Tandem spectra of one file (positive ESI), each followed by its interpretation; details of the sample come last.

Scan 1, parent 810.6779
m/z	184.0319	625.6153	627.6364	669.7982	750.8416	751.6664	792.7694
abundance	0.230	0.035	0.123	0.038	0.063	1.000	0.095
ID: Tentatively the lipid HexCer 42:2;O2 (C48H91NO8, [M+H]+). This scan alone may not settle the call. Estimated probability 0.62. Observed at 61.9 min.

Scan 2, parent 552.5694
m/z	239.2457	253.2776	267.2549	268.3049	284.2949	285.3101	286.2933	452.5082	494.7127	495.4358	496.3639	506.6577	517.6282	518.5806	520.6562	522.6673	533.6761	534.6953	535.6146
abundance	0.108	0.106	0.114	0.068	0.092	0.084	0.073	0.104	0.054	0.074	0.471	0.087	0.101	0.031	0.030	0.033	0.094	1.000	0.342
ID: Best ion formula, uncertain: C36H74NO2+. Observed at 61.9 min.

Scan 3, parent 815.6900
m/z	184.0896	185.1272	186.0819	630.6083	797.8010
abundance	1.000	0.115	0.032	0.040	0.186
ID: Best ion formula, uncertain: C47H94N2O6P+. What was isolated is the M+2 isotope of that ion. Observed at 61.9 min.

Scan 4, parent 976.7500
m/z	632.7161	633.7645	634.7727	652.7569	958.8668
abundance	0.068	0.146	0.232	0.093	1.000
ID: Best ion formula, uncertain: C54H104NO13+. What was isolated is the M+2 isotope of that ion. Observed at 62.0 min.

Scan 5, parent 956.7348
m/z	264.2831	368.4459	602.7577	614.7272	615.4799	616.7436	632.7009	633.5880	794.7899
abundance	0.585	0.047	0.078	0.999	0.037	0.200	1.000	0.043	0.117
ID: Composition C54H102NO12+; not identified further. This scan alone may not settle the call. Observed at 62.1 min.

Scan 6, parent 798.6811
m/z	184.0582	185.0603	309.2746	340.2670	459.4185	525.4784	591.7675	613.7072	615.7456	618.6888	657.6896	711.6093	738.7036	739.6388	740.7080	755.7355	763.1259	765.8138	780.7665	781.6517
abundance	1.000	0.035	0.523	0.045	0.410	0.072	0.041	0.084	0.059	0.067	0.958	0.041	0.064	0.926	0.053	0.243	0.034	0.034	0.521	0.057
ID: Composition C47H92NO8+; not identified further. This scan alone may not settle the call. Estimated probability 0.93. Observed at 62.1 min.
Annotated peaks: m/z 781.6517 C47H89O8+ (loss of NH3); m/z 739.6388 C45H87O7+ (loss of C2H5NO); m/z 711.6093 C43H83O7+ (loss of C4H9NO); m/z 657.6896 C46H89O+; m/z 618.6888 C43H88N+

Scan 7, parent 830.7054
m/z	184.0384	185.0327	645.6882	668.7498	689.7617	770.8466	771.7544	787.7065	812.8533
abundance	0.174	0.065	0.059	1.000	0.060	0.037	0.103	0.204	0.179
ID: Best ion formula, uncertain: C47H97N3O6P+. This ion alone may not settle the call. Observed at 62.2 min.

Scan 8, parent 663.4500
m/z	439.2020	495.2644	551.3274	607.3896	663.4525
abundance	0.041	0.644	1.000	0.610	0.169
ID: Likely Tris(2,4-di-tert-butylphenyl)phosphate, CC(C)(C)c1ccc(OP(=O)(Oc2ccc(C(C)(C)C)cc2C(C)(C)C)Oc2ccc(C(C)(C)C)cc2C(C)(C)C)c(C(C)(C)C)c1 or a close isomer (C42H63O4P, [M+H]+). Likely class: Organic phosphoric acids and derivatives. Estimated probability 0.75. Observed at 62.3 min.
Chance of each structure for C42H63O4P [M+H]+: Tris(2,4-di-tert-butylphenyl)phosphate, CC(C)(C)c1ccc(OP(=O)(Oc2ccc(C(C)(C)C)cc2C(C)(C)C)Oc2ccc(C(C)(C)C)cc2C(C)(C)C)c(C(C)(C)C)c1: 0.40; tris(3,5-ditert-butylphenyl) phosphate, CC(C)(C)c1cc(OP(=O)(Oc2cc(C(C)(C)C)cc(C(C)(C)C)c2)Oc2cc(C(C)(C)C)cc(C(C)(C)C)c2)cc(C(C)(C)C)c1: 0.04; not listed: 0.56
Annotated peaks: m/z 663.4525 C42H64O4P+ precursor; m/z 607.3896 C38H56O4P+ (loss of C4H8); m/z 551.3274 C34H48O4P+; m/z 495.2644 C30H40O4P+; m/z 439.2020 C26H32O4P+

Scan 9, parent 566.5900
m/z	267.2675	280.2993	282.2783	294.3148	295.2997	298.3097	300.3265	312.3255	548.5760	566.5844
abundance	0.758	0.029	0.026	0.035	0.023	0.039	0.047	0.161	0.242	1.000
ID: Likely inorganic or metal-containing ion. This scan alone may not settle the call. Estimated probability 0.57. Observed at 62.3 min.

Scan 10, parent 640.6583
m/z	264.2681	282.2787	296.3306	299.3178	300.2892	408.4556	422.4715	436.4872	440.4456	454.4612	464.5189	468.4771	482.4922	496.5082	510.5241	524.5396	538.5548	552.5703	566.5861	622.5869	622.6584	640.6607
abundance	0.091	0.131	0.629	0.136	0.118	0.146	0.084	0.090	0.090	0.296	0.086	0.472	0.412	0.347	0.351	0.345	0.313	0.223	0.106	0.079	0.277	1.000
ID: Formula candidates: C41H86NO3+ (score 0.60, explains 94%). Assuming C41H86NO3+: main product ions: 566.5861 C37H76NO2+, 552.5703 C36H74NO2+, 538.5548 C35H72NO2+, 524.5396 C34H70NO2+, 510.5241 C33H68NO2+, 496.5082 C32H66NO2+, 482.4922 C31H64NO2+, 468.4771 C30H62NO2+, 464.5189 C32H66N+, 454.4612 C29H60NO2+, 440.4456 C28H58NO2+, 436.4872 C30H62N+, 422.4715 C29H60N+, 408.4556 C28H58N+, 300.2892 C18H38NO2+, 296.3306 C20H42N+, 282.2787 C18H36NO+, 264.2681 C18H34N+. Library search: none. Observed at 62.3 min.

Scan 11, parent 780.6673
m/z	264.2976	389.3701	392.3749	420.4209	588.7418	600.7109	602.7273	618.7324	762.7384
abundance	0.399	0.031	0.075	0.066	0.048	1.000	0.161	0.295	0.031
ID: Composition C47H90NO7+; not identified further. This scan alone may not settle the call. Some main peaks are unassigned, so the spectrum may be mixed. Observed at 62.3 min.

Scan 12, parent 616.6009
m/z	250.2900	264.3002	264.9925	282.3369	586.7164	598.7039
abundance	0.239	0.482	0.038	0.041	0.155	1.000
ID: Composition C41H78NO2+; not identified further. This scan alone may not settle the call. Some main peaks are unassigned, so the spectrum may be mixed. Observed at 62.4 min.

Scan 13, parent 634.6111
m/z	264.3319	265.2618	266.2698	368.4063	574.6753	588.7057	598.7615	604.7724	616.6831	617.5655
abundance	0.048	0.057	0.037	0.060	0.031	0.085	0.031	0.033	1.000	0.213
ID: Likely inorganic or metal-containing ion. Estimated probability 0.65. Observed at 62.4 min.

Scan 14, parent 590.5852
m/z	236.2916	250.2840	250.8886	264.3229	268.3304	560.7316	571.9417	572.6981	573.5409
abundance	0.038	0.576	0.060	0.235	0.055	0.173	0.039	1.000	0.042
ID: Composition C39H76NO2+; not identified further. This scan alone may not settle the call. Some main peaks are unassigned, so the spectrum may be mixed. Observed at 62.5 min.

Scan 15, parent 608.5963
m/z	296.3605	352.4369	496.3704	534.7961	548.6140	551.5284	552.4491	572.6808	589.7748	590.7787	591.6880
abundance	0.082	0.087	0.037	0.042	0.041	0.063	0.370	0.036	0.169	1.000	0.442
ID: Best ion formula, uncertain: C39H78NO3+. This scan alone may not settle the call. Observed at 62.6 min.

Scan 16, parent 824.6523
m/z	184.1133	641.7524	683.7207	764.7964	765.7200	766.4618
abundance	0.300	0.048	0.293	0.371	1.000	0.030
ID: Best ion formula, uncertain: C48H91NO7P+. This scan alone may not settle the call. Some main peaks are unassigned, so the spectrum may be mixed. Observed at 62.6 min.

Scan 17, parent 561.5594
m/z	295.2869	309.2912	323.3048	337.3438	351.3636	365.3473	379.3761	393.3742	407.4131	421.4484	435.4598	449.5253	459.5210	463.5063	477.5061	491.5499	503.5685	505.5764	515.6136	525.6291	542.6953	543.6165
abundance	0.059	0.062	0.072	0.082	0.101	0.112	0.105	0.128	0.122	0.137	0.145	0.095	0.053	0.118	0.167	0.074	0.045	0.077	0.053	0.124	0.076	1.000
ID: Best ion formula, uncertain: C38H73O2+. This scan alone may not settle the call. Some main peaks are unassigned, so the spectrum may be mixed. Observed at 62.8 min.

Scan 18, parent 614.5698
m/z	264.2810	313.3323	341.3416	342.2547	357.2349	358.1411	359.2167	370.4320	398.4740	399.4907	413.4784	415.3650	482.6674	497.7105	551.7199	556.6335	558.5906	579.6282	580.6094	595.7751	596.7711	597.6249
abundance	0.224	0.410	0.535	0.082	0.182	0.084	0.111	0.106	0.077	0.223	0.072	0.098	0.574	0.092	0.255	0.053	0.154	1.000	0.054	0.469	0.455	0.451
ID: Best ion formula, uncertain: C37H76NO5+. Observed at 62.8 min.

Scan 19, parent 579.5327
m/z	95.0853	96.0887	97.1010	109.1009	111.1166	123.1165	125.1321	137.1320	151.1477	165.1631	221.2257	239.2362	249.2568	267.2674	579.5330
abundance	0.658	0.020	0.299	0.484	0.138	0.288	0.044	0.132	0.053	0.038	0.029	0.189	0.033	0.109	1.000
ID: Best ion formula, uncertain: C37H71O4+. Observed at 62.9 min.
Annotated peaks: m/z 579.5330 C37H71O4+ precursor; m/z 267.2674 C18H35O+; m/z 249.2568 C18H33+; m/z 239.2362 C16H31O+; m/z 221.2257 C16H29+; m/z 165.1631 C12H21+; m/z 151.1477 C11H19+; m/z 137.1320 C10H17+; m/z 125.1321 C9H17+; m/z 123.1165 C9H15+; m/z 111.1166 C8H15+; m/z 109.1009 C8H13+; m/z 97.1010 C7H13+; m/z 95.0853 C7H11+

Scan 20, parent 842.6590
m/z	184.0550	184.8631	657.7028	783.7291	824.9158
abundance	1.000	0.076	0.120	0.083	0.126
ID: Best ion formula, uncertain: C48H93NO8P+. This scan alone may not settle the call. Some main peaks are unassigned, so the spectrum may be mixed. Observed at 62.9 min.

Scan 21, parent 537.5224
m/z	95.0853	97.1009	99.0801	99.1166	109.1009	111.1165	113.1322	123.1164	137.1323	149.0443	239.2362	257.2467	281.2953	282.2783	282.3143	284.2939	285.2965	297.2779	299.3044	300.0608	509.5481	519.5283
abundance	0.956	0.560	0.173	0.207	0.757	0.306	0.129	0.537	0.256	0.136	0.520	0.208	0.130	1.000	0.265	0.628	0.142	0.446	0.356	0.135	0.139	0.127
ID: By mass alone: 137.1323 C10H17+, 123.1164 C9H15+, 113.1322 C8H17+, 111.1165 C8H15+, 109.1009 C8H13+, 99.1166 C7H15+, 97.1009 C7H13+, 95.0853 C7H11+. Formula: undetermined. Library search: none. Observed at 62.9 min.

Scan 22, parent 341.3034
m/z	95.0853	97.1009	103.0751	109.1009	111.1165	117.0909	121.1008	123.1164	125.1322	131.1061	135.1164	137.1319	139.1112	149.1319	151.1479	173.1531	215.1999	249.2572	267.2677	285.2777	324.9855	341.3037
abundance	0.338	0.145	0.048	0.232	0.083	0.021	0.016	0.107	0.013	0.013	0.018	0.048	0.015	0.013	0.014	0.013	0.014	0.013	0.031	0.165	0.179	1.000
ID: Probably MG 18:0, C21H42O4, as [M+H-H2O]+. Estimated probability 0.82. Observed at 62.9 min.
Annotated peaks: m/z 341.3037 C21H41O3+ precursor; m/z 285.2777 C18H37O2+ (loss of C3H4O); m/z 267.2677 C18H35O+ (loss of C3H6O2); m/z 215.1999 C13H27O2+; m/z 151.1479 C11H19+; m/z 139.1112 C9H15O+; m/z 137.1319 C10H17+; m/z 135.1164 C10H15+; m/z 123.1164 C9H15+; m/z 121.1008 C9H13+; m/z 117.0909 C6H13O2+; m/z 111.1165 C8H15+; m/z 109.1009 C8H13+; m/z 103.0751 C5H11O2+; m/z 97.1009 C7H13+; m/z 95.0853 C7H11+

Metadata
Source: Homo sapiens
MS platform: LTQ Orbitrap Velos
Method: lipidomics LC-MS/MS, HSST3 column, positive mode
Treatment: mock infection (control)
Material: primary lung fibroblasts
Time: 48 h
Data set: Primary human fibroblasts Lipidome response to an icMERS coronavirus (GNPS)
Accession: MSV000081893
